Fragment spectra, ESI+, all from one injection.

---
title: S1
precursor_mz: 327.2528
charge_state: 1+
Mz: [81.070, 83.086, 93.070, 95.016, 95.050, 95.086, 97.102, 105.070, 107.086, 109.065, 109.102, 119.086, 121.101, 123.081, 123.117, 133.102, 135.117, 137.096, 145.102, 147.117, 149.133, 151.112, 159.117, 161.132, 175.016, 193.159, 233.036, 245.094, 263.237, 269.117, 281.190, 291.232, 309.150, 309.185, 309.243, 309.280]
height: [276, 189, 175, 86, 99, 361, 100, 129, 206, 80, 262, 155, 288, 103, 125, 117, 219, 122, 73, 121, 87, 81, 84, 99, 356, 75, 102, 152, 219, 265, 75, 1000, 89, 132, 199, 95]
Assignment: Composition C19H35O4+; not identified further. Estimated probability 1.00. RT = 621 s.
Fragment ions: 81.070 C6H9+ | 83.086 C6H11+ | 93.070 C7H9+ | 95.050 C6H7O+ | 95.086 C7H11+ | 97.102 C7H13+ | 105.070 C8H9+ | 107.086 C8H11+ | 109.065 C7H9O+ | 109.102 C8H13+ | 119.086 C9H11+ | 121.101 C9H13+ | 123.081 C8H11O+ | 123.117 C9H15+ | 135.117 C10H15+ | 137.096 C9H13O+ | 147.117 C11H15+ | 149.133 C11H17+ | 151.112 C10H15O+ | 161.132 C12H17+ | 193.159 C13H21O+ | 263.237 C18H31O+ (CH2O2 + H2O lost)

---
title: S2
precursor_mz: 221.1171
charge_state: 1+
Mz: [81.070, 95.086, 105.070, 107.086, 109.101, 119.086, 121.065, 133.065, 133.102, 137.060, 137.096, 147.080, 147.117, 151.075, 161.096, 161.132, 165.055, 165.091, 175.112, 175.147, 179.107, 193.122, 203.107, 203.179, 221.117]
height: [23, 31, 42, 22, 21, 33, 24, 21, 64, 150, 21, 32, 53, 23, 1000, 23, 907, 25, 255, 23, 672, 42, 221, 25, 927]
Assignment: Ion C13H17O3+, likely [M+H]+ of C13H16O3; structure open. Estimated probability 0.82. RT = 621 s.
Structure candidates for C13H16O3 [M+H]+, most likely first: 0.15 CC(=O)C=CC12OC1(C)C=CC(=O)C2(C)C | 0.05 7-tert-butyl-1-oxaspiro[4.5]deca-6,9-diene-2,8-dione, CC(C)(C)C1=CC2(C=CC1=O)CCC(=O)O2 | 0.80 other
Fragment ions: 105.070 C8H9+ | 137.060 C8H9O2+ (C5H8O lost) | 147.117 C11H15+ (C2H2O3 lost) | 161.096 C11H13O+ (C2H4O2 lost) | 165.055 C9H9O3+ (C4H8 lost) | 175.112 C12H15O+ (CH2O2 lost) | 179.107 C11H15O2+ (C2H2O lost) | 193.122 C12H17O2+ (CO lost) | 203.107 C13H15O2+ (H2O lost) | 221.117 C13H17O3+ (precursor)

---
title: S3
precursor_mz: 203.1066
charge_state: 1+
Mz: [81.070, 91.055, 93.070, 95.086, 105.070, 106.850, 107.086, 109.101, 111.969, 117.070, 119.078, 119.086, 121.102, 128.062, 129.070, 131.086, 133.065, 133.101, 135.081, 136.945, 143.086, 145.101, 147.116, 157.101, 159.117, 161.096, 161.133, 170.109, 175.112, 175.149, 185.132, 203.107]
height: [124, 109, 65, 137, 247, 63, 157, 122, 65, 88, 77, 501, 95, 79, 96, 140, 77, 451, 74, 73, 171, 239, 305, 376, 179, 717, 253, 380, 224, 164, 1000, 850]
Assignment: Composition C13H15O2+; not identified further. Estimated probability 1.00. RT = 622 s.
Fragment ions: 81.070 C6H9+ | 91.055 C7H7+ | 93.070 C7H9+ | 95.086 C7H11+ | 105.070 C8H9+ (C5H6O2 lost) | 107.086 C8H11+ (C5H4O2 lost) | 117.070 C9H9+ (C4H6O2 lost) | 119.086 C9H11+ (C4H4O2 lost) | 121.102 C9H13+ (C4H2O2 lost) | 129.070 C10H9+ (C3H6O2 lost) | 131.086 C10H11+ (C3H4O2 lost) | 133.065 C9H9O+ (C4H6O lost) | 135.081 C9H11O+ (C4H4O lost) | 143.086 C11H11+ (C2H4O2 lost) | 147.116 C11H15+ (C2O2 lost) | 161.096 C11H13O+ (C2H2O lost) | 175.112 C12H15O+ (CO lost) | 203.107 C13H15O2+ (precursor)

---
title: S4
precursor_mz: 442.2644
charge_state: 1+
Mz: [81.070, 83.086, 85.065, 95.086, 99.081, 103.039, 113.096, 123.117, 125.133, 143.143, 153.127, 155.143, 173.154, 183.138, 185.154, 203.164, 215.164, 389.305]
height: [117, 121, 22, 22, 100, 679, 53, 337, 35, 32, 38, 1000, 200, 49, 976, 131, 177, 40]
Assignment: Ion C19H40NO10+, likely [M+NH4]+ of C19H36O10; structure open. Estimated probability 0.86. RT = 624 s.
Fragment ions: 81.070 C6H9+ | 83.086 C6H11+ | 99.081 C6H11O+ | 103.039 C4H7O3+ | 113.096 C7H13O+ | 123.117 C9H15+ | 155.143 C10H19O+ | 173.154 C10H21O2+ | 183.138 C11H19O2+ | 185.154 C11H21O2+ | 203.164 C11H23O3+ | 215.164 C12H23O3+

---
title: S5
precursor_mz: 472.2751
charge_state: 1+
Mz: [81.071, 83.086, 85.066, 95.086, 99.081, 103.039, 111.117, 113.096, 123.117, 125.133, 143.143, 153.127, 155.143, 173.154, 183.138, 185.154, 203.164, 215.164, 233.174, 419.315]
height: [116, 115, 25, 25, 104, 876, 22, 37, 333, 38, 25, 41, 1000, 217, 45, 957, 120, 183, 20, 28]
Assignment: Ion C20H42NO11+, likely [M+NH4]+ of C20H38O11; structure open. Estimated probability 0.86. RT = 624 s.
Fragment ions: 81.071 C6H9+ | 83.086 C6H11+ | 99.081 C6H11O+ | 103.039 C4H7O3+ | 123.117 C9H15+ | 153.127 C10H17O+ | 155.143 C10H19O+ | 173.154 C10H21O2+ | 183.138 C11H19O2+ | 185.154 C11H21O2+ | 203.164 C11H23O3+ | 215.164 C12H23O3+

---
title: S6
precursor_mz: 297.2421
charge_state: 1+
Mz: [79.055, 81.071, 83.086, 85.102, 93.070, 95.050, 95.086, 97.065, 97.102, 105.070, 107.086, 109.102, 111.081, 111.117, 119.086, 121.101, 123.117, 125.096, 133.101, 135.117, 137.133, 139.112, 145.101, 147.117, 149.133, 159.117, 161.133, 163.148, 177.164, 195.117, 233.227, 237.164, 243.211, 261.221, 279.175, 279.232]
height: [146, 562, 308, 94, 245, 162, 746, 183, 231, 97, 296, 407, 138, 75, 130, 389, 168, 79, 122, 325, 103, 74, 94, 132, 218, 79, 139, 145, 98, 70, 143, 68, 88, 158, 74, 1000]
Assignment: Composition C18H33O3+; not identified further. Estimated probability 1.00. RT = 624 s.
Fragment ions: 79.055 C6H7+ | 81.071 C6H9+ | 83.086 C6H11+ | 85.102 C6H13+ | 93.070 C7H9+ | 95.050 C6H7O+ | 95.086 C7H11+ | 97.065 C6H9O+ | 97.102 C7H13+ | 105.070 C8H9+ | 107.086 C8H11+ | 109.102 C8H13+ | 111.081 C7H11O+ | 111.117 C8H15+ | 119.086 C9H11+ | 121.101 C9H13+ | 123.117 C9H15+ | 125.096 C8H13O+ | 135.117 C10H15+ | 137.133 C10H17+ | 139.112 C9H15O+ | 147.117 C11H15+ | 149.133 C11H17+ | 161.133 C12H17+ | 163.148 C12H19+ | 177.164 C13H21+ | 233.227 C17H29+ (CH2O2 + H2O lost) | 243.211 C18H27+ (3 H2O lost) | 261.221 C18H29O+ (2 H2O lost)

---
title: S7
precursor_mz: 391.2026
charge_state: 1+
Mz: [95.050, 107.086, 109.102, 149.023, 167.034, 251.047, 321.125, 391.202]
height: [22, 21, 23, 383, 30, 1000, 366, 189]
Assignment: Ion C22H32O4P+, likely [M+H]+ of C22H31O4P; structure open. Likely class: Organic phosphoric acids and derivatives. Estimated probability 0.99. RT = 626 s.
Structure candidates for C22H31O4P [M+H]+, most likely first: 0.11 bis[4-(2-methylbutan-2-yl)phenyl] hydrogen phosphate, CCC(C)(C)c1ccc(OP(=O)(O)Oc2ccc(C(C)(C)CC)cc2)cc1 | 0.89 other
Fragment ions: 251.047 C12H12O4P+ | 391.202 C22H32O4P+ (precursor)

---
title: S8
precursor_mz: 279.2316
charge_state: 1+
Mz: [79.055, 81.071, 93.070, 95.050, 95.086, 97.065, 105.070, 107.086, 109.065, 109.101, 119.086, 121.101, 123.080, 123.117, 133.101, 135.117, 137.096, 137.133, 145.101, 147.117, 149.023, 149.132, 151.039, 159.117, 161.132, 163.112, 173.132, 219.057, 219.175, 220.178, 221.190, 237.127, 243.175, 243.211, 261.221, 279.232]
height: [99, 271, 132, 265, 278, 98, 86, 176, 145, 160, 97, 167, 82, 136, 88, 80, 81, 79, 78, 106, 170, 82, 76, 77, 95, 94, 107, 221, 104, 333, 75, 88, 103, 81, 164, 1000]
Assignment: Composition C18H31O2+; not identified further. Estimated probability 0.94. RT = 627 s.
Fragment ions: 79.055 C6H7+ | 81.071 C6H9+ | 93.070 C7H9+ | 95.050 C6H7O+ | 95.086 C7H11+ | 97.065 C6H9O+ | 105.070 C8H9+ | 107.086 C8H11+ | 109.065 C7H9O+ | 109.101 C8H13+ | 119.086 C9H11+ | 121.101 C9H13+ | 123.080 C8H11O+ | 123.117 C9H15+ | 135.117 C10H15+ | 137.096 C9H13O+ | 137.133 C10H17+ | 147.117 C11H15+ | 149.132 C11H17+ | 161.132 C12H17+ | 163.112 C11H15O+ | 219.175 C15H23O+ (C3H8O lost) | 221.190 C15H25O+ (C3H6O lost) | 243.211 C18H27+ (2 H2O lost) | 279.232 C18H31O2+ (precursor)

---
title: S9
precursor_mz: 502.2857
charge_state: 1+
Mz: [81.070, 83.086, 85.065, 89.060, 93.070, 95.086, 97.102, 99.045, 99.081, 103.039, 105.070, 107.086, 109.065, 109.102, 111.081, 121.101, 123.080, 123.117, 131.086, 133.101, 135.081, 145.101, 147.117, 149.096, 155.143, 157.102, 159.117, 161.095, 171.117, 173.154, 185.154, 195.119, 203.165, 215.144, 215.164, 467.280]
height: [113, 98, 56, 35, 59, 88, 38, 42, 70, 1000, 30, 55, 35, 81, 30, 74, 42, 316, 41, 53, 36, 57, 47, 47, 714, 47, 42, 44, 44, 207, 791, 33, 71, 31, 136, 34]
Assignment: Ion C21H44NO12+, likely [M+NH4]+ of C21H40O12; structure open. Estimated probability 0.85. RT = 627 s.
Fragment ions: 81.070 C6H9+ | 83.086 C6H11+ | 85.065 C5H9O+ | 93.070 C7H9+ | 95.086 C7H11+ | 99.045 C5H7O2+ | 99.081 C6H11O+ | 103.039 C4H7O3+ | 107.086 C8H11+ | 109.102 C8H13+ | 121.101 C9H13+ | 123.080 C8H11O+ | 123.117 C9H15+ | 131.086 C10H11+ | 147.117 C11H15+ | 155.143 C10H19O+ | 171.117 C13H15+ | 173.154 C10H21O2+ | 185.154 C11H21O2+ | 203.165 C11H23O3+

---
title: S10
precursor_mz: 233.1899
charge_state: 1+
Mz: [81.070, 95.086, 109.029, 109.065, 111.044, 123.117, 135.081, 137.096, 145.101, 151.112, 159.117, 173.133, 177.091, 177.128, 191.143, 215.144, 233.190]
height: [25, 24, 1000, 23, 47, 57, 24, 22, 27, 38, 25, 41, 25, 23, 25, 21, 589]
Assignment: Composition C16H25O+; not identified further. RT = 627 s

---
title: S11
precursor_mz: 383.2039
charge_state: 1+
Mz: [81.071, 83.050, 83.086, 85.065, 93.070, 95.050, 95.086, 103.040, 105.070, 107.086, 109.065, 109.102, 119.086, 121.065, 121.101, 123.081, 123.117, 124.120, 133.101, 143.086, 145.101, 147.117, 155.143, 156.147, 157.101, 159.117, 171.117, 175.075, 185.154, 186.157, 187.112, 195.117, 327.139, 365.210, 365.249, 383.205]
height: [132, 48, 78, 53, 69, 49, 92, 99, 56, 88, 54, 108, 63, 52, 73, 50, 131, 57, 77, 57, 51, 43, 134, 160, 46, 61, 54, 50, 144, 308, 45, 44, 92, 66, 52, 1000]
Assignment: Composition C18H32NaO7+; not identified further. Another ion of the same compound would help confirm this. Estimated probability 0.98. RT = 631 s.
Fragment ions: 81.071 C6H9+ | 83.050 C5H7O+ | 83.086 C6H11+ | 85.065 C5H9O+ | 93.070 C7H9+ | 95.050 C6H7O+ | 95.086 C7H11+ | 103.040 C4H7O3+ | 105.070 C8H9+ | 107.086 C8H11+ | 109.065 C7H9O+ | 109.102 C8H13+ | 119.086 C9H11+ | 121.065 C8H9O+ | 121.101 C9H13+ | 123.081 C8H11O+ | 123.117 C9H15+ | 143.086 C11H11+ | 147.117 C11H15+ | 155.143 C10H19O+ | 171.117 C13H15+ | 185.154 C11H21O2+ | 187.112 C13H15O+ | 383.205 C18H32NaO7+ (precursor)

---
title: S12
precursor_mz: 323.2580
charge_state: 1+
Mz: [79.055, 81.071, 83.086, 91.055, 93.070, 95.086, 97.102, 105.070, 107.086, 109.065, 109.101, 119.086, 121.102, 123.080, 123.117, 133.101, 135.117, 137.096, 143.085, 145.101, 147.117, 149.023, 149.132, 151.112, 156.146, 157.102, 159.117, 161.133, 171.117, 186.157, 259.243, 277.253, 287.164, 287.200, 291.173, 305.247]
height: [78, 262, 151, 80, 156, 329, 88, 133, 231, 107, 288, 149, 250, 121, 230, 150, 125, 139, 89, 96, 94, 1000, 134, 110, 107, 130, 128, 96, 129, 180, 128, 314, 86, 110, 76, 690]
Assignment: Composition C20H35O3+; not identified further. Estimated probability 0.99. RT = 632 s.
Fragment ions: 79.055 C6H7+ | 81.071 C6H9+ | 83.086 C6H11+ | 91.055 C7H7+ | 93.070 C7H9+ | 95.086 C7H11+ | 97.102 C7H13+ | 105.070 C8H9+ | 107.086 C8H11+ | 109.065 C7H9O+ | 109.101 C8H13+ | 119.086 C9H11+ | 121.102 C9H13+ | 123.080 C8H11O+ | 123.117 C9H15+ | 135.117 C10H15+ | 137.096 C9H13O+ | 143.085 C11H11+ | 147.117 C11H15+ | 149.132 C11H17+ | 151.112 C10H15O+ | 161.133 C12H17+ | 171.117 C13H15+ | 259.243 C19H31+ (CH2O2 + H2O lost) | 277.253 C19H33O+ (CH2O2 lost)

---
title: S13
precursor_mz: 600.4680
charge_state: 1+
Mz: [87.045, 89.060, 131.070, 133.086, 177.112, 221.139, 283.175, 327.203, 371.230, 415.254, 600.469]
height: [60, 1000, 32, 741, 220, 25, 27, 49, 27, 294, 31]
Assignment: Likely Polidocanol, CCCCCCCCCCCCOCCOCCOCCOCCOCCOCCOCCOCCOCCO or a close isomer (C30H62O10, [M+NH4]+). Likely class: Organooxygen compounds. Estimated probability 0.86. RT = 633 s.
Structure candidates for C30H62O10 [M+NH4]+, most likely first: 0.86 Polidocanol, CCCCCCCCCCCCOCCOCCOCCOCCOCCOCCOCCOCCOCCO | 0.14 other
Fragment ions: 87.045 C4H7O2+ | 89.060 C4H9O2+ | 177.112 C8H17O4+ | 327.203 C14H31O8+ | 600.469 C30H66NO10+ (precursor)

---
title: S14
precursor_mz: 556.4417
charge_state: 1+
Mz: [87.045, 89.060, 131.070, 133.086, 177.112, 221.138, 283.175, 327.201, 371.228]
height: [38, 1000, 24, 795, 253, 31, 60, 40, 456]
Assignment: Likely Octaethylene glycol monododecyl ether, CCCCCCCCCCCCOCCOCCOCCOCCOCCOCCOCCOCCO or a close isomer (C28H58O9, [M+NH4]+). Likely class: Organooxygen compounds. Estimated probability 0.75. RT = 634 s.
Structure candidates for C28H58O9 [M+NH4]+, most likely first: 0.75 Octaethylene glycol monododecyl ether, CCCCCCCCCCCCOCCOCCOCCOCCOCCOCCOCCOCCO | 0.25 other
Fragment ions: 89.060 C4H9O2+ | 177.112 C8H17O4+

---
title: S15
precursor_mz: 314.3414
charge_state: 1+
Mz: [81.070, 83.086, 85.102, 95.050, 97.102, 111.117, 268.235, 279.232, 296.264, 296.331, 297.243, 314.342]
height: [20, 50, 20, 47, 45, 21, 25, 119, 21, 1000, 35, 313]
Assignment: Composition C20H44NO+; not identified further. RT = 635 s

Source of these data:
Source given for the study: environmental samples
Mass spectrometer: Q Exactive
Preparation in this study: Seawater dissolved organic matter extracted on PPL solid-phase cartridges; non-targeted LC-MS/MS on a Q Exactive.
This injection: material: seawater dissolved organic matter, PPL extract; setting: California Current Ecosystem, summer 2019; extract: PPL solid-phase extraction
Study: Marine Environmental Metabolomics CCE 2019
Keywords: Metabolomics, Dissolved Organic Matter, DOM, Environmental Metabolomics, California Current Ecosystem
